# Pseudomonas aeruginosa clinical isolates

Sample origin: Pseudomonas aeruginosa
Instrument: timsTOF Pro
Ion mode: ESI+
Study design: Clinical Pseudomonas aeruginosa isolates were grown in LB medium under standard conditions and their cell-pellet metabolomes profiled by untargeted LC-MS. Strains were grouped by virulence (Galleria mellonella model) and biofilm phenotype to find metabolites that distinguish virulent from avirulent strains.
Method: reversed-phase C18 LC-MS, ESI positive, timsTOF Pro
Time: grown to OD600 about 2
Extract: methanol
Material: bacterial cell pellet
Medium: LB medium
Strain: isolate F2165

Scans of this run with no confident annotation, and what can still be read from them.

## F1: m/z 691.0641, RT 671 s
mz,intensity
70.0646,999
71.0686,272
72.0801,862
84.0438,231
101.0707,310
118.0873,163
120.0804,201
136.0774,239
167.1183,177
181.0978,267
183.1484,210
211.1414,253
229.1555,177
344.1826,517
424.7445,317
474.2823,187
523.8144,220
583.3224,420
Fragments with one fitting formula: 167.1183 C9H15N2O+, 120.0804 C8H10N+, 101.0707 C4H9N2O+, 84.0438 C4H6NO+, 70.0646 C4H8N+. Often a marker: 120.0804 (phenylalanine immonium), 84.0438 (glutamate or glutamine fragment), 70.0646 (proline immonium); isomers are possible. No confident formula. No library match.

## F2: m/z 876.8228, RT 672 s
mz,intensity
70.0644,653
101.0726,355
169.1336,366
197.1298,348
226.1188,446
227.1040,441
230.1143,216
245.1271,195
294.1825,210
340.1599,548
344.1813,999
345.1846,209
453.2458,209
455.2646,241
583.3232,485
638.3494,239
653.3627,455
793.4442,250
Fragments with one fitting formula: 169.1336 C9H17N2O+. No confident formula. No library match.

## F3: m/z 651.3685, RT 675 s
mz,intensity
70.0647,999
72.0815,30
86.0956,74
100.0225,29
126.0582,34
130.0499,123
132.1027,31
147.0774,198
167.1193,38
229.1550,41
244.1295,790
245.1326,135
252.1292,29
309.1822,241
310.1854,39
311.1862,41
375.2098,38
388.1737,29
Tentative composition C31H51N6O9+. (p = 0.77).
Peak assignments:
- 70.0647 = C4H8N+
- 86.0956 = C5H12N+
- 130.0499 = C5H8NO3+
- 147.0774 = C5H11N2O3+
- 229.1550 = C11H21N2O3+
- 244.1295 = C10H18N3O4+

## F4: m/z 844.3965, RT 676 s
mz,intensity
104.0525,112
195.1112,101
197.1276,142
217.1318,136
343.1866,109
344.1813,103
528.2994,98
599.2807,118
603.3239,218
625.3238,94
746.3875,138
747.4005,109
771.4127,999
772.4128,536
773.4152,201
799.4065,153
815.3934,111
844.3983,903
No confident formula. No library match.

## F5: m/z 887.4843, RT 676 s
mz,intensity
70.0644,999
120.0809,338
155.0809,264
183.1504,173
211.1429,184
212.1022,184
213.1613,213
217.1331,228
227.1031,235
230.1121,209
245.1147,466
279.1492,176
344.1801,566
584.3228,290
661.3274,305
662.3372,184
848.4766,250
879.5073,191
Fragments with one fitting formula: 120.0809 C8H10N+. Often a marker: 120.0809 (phenylalanine immonium); isomers are possible. No confident formula. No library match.

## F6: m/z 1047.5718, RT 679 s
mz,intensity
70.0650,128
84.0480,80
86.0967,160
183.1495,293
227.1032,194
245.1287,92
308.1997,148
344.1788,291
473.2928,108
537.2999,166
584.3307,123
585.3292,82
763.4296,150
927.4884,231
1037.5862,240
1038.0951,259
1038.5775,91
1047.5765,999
Fragments with one fitting formula: 86.0967 C5H12N+, 70.0650 C4H8N+. Often a marker: 86.0967 (leucine or isoleucine immonium), 70.0650 (proline immonium); isomers are possible. No confident formula. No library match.

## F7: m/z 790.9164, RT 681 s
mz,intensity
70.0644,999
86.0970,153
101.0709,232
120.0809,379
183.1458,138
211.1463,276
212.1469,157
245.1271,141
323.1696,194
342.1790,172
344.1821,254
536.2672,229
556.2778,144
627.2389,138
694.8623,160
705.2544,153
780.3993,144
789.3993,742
Fragments with one fitting formula: 120.0809 C8H10N+, 101.0709 C4H9N2O+, 86.0970 C5H12N+. Often a marker: 120.0809 (phenylalanine immonium), 86.0970 (leucine or isoleucine immonium); isomers are possible. No confident formula. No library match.

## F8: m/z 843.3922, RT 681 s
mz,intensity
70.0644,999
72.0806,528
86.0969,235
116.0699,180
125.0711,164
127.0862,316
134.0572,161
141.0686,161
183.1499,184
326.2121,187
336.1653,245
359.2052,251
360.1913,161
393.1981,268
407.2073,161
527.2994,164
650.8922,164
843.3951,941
Fragments with one fitting formula: 125.0711 C6H9N2O+, 86.0969 C5H12N+, 72.0806 C4H10N+. Often a marker: 86.0969 (leucine or isoleucine immonium); isomers are possible. No confident formula. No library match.

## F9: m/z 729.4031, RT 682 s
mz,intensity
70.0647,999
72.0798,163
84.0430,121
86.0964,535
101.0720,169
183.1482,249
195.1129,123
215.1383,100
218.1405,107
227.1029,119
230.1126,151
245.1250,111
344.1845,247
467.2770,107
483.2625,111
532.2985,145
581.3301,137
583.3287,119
Fragments with one fitting formula: 86.0964 C5H12N+, 70.0647 C4H8N+. Often a marker: 86.0964 (leucine or isoleucine immonium), 70.0647 (proline immonium); isomers are possible. No confident formula. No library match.

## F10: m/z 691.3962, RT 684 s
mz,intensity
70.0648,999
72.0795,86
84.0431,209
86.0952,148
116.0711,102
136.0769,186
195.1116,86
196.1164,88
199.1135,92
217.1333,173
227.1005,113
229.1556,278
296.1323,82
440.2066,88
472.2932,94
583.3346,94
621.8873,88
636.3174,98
Fragments with one fitting formula: 116.0711 C5H10NO2+, 70.0648 C4H8N+. Often a marker: 70.0648 (proline immonium); isomers are possible. No confident formula. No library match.

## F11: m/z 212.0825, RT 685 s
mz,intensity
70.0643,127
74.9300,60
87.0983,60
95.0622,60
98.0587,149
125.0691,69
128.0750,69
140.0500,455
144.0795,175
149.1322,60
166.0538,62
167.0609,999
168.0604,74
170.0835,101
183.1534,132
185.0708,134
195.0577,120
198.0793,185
Likely formula C12H9N3O ([M+H]+, ion C12H10N3O+). A better scan would help confirm this. (p = 0.81).
Peak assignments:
- 140.0500 = C10H6N+ loss of C2H4N2O
- 167.0609 = C11H7N2+ loss of CH3NO
- 170.0835 = C11H10N2+•
- 185.0708 = C11H9N2O+ loss of HCN

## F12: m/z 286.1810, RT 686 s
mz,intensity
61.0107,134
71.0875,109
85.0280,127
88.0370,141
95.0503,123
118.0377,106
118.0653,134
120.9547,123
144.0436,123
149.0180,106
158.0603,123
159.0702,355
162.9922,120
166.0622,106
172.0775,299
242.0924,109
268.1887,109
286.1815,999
Ion formula C18H24NO2+; adduct and structure open. A better scan would help confirm this. Some main peaks are unassigned, so the spectrum may be mixed.

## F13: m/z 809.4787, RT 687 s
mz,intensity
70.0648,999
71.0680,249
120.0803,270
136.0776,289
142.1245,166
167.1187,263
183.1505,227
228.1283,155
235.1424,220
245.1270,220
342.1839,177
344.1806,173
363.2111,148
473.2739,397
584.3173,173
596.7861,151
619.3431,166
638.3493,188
Fragments with one fitting formula: 167.1187 C9H15N2O+, 120.0803 C8H10N+, 70.0648 C4H8N+. Often a marker: 120.0803 (phenylalanine immonium), 70.0648 (proline immonium); isomers are possible. No confident formula. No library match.

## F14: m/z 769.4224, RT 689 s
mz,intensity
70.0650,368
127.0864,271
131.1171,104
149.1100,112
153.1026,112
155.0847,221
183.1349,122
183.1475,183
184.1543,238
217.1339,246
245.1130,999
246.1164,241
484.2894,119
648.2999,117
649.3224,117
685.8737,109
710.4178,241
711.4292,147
Fragments with one fitting formula: 153.1026 C8H13N2O+, 70.0650 C4H8N+. Often a marker: 70.0650 (proline immonium); isomers are possible. No confident formula. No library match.

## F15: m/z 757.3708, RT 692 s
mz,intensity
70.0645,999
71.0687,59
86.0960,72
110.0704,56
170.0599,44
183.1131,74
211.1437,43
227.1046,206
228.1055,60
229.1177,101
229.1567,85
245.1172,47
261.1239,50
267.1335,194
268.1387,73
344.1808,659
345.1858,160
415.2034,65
Fragments with one fitting formula: 86.0960 C5H12N+, 70.0645 C4H8N+. Often a marker: 70.0645 (proline immonium); isomers are possible. No confident formula. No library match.
